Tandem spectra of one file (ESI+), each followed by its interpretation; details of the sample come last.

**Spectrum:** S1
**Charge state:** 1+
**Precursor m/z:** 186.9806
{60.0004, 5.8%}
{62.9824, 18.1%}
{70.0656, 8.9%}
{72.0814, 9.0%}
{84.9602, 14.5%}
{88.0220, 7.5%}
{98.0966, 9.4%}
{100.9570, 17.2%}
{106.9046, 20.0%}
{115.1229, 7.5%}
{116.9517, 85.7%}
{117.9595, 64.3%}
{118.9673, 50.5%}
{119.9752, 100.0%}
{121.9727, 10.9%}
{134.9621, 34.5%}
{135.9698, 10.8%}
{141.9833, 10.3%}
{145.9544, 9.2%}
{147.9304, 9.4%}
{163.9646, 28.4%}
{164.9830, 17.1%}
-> Likely inorganic or metal-containing ion. Retention 308 s.

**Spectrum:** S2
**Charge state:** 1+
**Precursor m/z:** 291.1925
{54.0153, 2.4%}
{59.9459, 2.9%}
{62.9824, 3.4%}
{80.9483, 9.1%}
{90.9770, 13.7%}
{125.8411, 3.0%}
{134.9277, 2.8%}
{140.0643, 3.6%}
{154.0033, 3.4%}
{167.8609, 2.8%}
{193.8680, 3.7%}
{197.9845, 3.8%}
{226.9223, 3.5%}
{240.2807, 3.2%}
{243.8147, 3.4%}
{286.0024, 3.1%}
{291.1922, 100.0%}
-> Tentative composition C16H28NaO3+. A better scan would help confirm this. Retention 305 s.

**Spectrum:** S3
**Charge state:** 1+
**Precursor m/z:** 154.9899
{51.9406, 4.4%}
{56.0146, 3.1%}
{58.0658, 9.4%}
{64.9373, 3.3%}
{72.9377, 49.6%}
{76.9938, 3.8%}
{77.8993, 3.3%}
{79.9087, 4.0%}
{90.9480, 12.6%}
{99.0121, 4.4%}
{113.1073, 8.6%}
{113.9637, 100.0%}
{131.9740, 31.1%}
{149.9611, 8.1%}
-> Likely inorganic or metal-containing ion. Retention 300 s.

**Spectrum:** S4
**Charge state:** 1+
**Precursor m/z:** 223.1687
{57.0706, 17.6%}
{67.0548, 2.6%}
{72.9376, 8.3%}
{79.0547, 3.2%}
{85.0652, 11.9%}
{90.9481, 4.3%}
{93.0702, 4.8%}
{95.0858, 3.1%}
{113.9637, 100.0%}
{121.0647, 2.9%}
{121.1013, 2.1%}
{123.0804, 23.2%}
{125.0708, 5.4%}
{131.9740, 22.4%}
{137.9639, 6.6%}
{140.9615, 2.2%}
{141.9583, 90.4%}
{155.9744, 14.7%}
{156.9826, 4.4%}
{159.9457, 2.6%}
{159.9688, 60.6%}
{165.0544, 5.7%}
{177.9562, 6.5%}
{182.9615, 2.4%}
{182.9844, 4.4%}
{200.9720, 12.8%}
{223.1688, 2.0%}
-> C14H23O2+; most likely C14H22O2 as [M+H]+. No structure assigned. Some main peaks are unassigned, so the spectrum may be mixed. Retention 296 s.

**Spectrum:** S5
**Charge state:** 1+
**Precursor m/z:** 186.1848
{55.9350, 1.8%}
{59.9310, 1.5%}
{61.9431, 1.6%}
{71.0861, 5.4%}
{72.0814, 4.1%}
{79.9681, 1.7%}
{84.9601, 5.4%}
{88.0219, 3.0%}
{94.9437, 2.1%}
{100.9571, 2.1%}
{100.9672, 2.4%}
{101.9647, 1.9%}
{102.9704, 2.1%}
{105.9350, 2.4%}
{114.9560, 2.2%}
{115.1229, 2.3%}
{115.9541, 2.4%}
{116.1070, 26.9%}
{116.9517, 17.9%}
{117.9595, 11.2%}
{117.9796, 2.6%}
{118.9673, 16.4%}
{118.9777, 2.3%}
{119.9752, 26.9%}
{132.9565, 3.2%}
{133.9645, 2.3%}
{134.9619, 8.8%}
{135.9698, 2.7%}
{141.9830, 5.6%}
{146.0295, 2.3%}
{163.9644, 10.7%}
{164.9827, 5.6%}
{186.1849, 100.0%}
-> C11H24NO+; most likely C11H23NO as [M+H]+. No structure assigned. Retention 294 s.

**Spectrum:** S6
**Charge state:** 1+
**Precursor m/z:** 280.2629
{55.0549, 27.6%} <C4H7+>
{57.0705, 26.1%} <C4H9+>
{60.0450, 13.5%} <C2H6NO+>
{67.0548, 32.5%} <C5H7+>
{69.0704, 48.0%} <C5H9+>
{71.0861, 15.4%} <C5H11+>
{81.0703, 55.4%} <C6H9+>
{82.9452, 21.6%}
{83.0859, 64.6%} <C6H11+>
{85.1016, 10.9%} <C6H13+>
{90.9770, 25.3%}
{93.0702, 14.3%} <C7H9+>
{95.0858, 75.0%} <C7H11+>
{97.0650, 10.7%} <C6H9O+>
{97.1014, 38.9%} <C7H13+>
{100.0759, 10.4%} <C5H10NO+>
{107.0857, 15.6%} <C8H11+>
{109.1013, 38.9%} <C8H13+>
{111.0806, 9.9%} <C7H11O+>
{111.1170, 16.4%} <C8H15+>
{119.0855, 14.0%} <C9H11+>
{121.1011, 15.2%} <C9H13+>
{123.1168, 24.4%} <C9H15+>
{133.0646, 100.0%}
{133.1010, 21.5%} <C10H13+>
{135.1166, 16.9%} <C10H15+>
{137.1323, 11.6%} <C10H17+>
{144.9272, 10.3%}
{147.1165, 13.0%} <C11H15+>
{149.1322, 11.3%} <C11H17+>
{161.1321, 13.2%}
{175.1480, 15.2%}
{240.2677, 27.1%}
{245.2259, 37.2%} <C18H29+ (loss of H2O + NH3)>
{263.2364, 31.3%} <C18H31O+ (loss of NH3)>
{280.2633, 27.2%} <C18H34NO+ precursor>
-> The ion is C18H34NO+. Retention 302 s.

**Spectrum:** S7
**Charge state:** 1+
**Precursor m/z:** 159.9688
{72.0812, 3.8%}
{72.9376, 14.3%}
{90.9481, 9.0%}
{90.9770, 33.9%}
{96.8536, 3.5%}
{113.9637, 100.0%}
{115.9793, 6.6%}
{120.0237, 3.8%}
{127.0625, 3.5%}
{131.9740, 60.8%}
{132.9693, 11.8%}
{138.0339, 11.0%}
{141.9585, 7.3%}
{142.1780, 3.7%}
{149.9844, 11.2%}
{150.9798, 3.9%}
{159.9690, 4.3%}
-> Likely inorganic or metal-containing ion. Retention 303 s.

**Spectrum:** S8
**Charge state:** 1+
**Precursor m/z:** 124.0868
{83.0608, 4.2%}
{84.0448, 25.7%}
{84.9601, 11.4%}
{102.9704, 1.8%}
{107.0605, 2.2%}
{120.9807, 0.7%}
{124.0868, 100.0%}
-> Tentative composition C6H10N3+. Retention 307 s.

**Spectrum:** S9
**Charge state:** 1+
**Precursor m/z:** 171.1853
{72.0450, 5.4%}
{72.0813, 4.1%} <C4H10N+ (loss of C6H13N)>
{88.9531, 3.6%}
{89.0713, 11.4%}
{90.9037, 3.5%}
{100.1123, 100.0%} <C6H14N+ (loss of C4H9N)>
{101.1157, 7.3%}
{113.1076, 2.8%}
{128.1432, 9.3%} <C8H18N+ (loss of C2H5N)>
{130.9664, 2.9%}
{131.9299, 3.7%}
{142.1462, 8.1%}
{148.9769, 2.2%}
{149.9401, 11.0%}
{171.1852, 6.0%} <C10H23N2+ precursor>
-> C10H23N2+; most likely C10H22N2 as [M+H]+. No structure assigned. Retention 300 s.

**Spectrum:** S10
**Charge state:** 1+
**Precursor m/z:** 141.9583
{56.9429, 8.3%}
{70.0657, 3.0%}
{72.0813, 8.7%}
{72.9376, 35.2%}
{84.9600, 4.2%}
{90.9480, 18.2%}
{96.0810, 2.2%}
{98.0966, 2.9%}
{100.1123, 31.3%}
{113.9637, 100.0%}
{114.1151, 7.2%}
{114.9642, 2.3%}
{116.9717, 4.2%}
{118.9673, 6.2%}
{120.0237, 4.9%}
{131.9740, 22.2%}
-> Likely inorganic or metal-containing ion. Retention 294 s.

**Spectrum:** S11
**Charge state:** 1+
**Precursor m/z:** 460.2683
{53.0080, 3.8%}
{64.9780, 4.1%}
{80.9481, 7.7%}
{90.9770, 12.6%}
{94.9574, 5.1%}
{113.9448, 5.2%}
{119.0855, 100.0%} <C9H11+>
{120.0888, 7.3%}
{129.0548, 5.4%} <C6H9O3+>
{133.0648, 7.7%} <C9H9O+>
{135.0804, 26.7%} <C9H11O+>
{165.8187, 5.8%}
{234.2734, 5.6%}
{391.2305, 5.2%}
-> The ion is C26H38NO6+. A better scan would help confirm this. Retention 298 s.

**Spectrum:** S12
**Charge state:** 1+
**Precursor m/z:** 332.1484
{53.0190, 2.2%}
{80.9484, 7.5%}
{82.9453, 2.7%}
{90.9770, 5.2%}
{105.0337, 5.3%} <C7H5O+>
{110.0993, 2.5%}
{128.9532, 22.4%}
{143.1534, 2.6%}
{144.0862, 2.6%}
{145.9910, 2.8%}
{149.0594, 100.0%} <C9H9O2+>
{150.0626, 13.4%}
{176.0564, 2.6%}
{196.9619, 3.1%}
{208.8718, 2.7%}
{223.0643, 2.9%}
-> Tentative composition C18H22NO5+. A better scan would help confirm this. Retention 300 s.

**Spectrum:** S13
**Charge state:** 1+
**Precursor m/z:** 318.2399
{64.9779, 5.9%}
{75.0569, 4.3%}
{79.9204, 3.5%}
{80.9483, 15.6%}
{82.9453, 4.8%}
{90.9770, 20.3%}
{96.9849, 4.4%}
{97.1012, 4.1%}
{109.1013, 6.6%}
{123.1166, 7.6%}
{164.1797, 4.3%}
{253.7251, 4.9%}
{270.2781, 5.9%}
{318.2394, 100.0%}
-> Low-mass fragments fit 123.1166 C9H15+, 109.1013 C8H13+, 97.1012 C7H13+. Formula: undetermined. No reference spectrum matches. Retention 295 s.

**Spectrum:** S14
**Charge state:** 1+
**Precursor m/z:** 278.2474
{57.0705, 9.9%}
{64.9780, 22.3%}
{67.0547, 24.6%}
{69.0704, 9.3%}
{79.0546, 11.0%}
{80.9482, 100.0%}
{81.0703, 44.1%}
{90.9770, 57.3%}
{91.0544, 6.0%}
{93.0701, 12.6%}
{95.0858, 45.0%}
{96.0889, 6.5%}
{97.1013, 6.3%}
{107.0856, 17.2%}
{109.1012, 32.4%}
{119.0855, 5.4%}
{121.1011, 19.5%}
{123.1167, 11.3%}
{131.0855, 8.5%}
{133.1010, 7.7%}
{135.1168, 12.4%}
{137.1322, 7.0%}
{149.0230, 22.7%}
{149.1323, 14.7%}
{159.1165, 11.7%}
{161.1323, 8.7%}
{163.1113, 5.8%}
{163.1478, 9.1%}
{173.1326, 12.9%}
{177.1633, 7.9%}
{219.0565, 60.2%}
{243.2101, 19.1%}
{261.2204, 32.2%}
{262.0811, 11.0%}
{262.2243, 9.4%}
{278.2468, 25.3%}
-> Tentative composition C18H32NO+. Retention 296 s.

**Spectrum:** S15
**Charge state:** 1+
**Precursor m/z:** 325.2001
{57.0706, 11.6%} <C4H9+>
{59.0842, 4.4%}
{62.9823, 5.6%}
{75.0395, 4.0%}
{80.9482, 38.2%}
{82.9763, 5.2%}
{83.0859, 7.8%} <C6H11+>
{85.0652, 6.5%} <C5H9O+>
{90.9768, 5.3%}
{98.9844, 17.7%}
{111.0443, 8.9%} <C6H7O2+>
{111.1167, 6.7%} <C8H15+>
{118.8710, 5.0%}
{128.9531, 6.4%}
{175.0303, 5.6%}
{184.0378, 5.4%}
{209.1168, 99.3%} <C12H17O3+>
{210.1201, 8.9%}
{237.1115, 100.0%} <C13H17O4+ (loss of C5H12O)>
{238.1147, 14.8%}
{248.2955, 5.3%}
{269.1378, 18.3%} <C14H21O5+ (loss of C4H8)>
{293.1738, 11.5%}
{310.9537, 5.3%}
{325.1994, 10.3%} <C18H29O5+ precursor>
-> C18H29O5+; most likely C18H28O5 as [M+H]+. No structure assigned. A better scan would help confirm this. Retention 310 s.

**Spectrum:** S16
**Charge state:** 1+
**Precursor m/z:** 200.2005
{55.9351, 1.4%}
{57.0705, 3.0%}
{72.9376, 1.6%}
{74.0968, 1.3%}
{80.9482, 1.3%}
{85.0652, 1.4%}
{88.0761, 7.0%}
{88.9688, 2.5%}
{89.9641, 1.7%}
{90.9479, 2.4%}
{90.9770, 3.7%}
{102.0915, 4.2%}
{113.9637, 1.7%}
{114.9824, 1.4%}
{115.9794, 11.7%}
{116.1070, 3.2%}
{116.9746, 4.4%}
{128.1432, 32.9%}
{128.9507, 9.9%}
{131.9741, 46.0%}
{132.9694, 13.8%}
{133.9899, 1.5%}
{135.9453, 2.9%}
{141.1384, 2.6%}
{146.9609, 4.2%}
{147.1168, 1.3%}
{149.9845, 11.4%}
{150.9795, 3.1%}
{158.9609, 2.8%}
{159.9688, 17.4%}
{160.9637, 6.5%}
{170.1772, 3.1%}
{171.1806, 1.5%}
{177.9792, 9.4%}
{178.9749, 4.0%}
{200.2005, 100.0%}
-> The ion is C12H26NO+. A better scan would help confirm this. Retention 307 s.

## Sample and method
Organism: Homo sapiens
Mass spectrometer: Q Exactive
Material: blood plasma
Data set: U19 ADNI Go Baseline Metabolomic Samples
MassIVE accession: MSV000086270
